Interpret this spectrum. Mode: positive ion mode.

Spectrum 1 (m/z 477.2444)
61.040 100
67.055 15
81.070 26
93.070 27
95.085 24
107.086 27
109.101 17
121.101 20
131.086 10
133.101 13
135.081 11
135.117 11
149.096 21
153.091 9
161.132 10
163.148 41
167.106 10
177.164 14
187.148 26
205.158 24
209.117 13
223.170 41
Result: Small ions: 163.148 C12H19+, 161.132 C12H17+, 149.096 C10H13O+, 135.117 C10H15+, 135.081 C9H11O+, 133.101 C10H13+, 131.086 C10H11+, 121.101 C9H13+, 109.101 C8H13+, 107.086 C8H11+, 95.085 C7H11+, 93.070 C7H9+, 81.070 C6H9+, 67.055 C5H7+. Formula candidates: C21H37N2O10+ (score 0.48, explains 100%). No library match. RT 4.4 min.

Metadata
Organism: Homo sapiens
MS platform: Q Exactive
Sample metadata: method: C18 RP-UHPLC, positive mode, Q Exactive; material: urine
Title: IIN - Seed Urine Data
Tags: Urine, Diabetes, Human
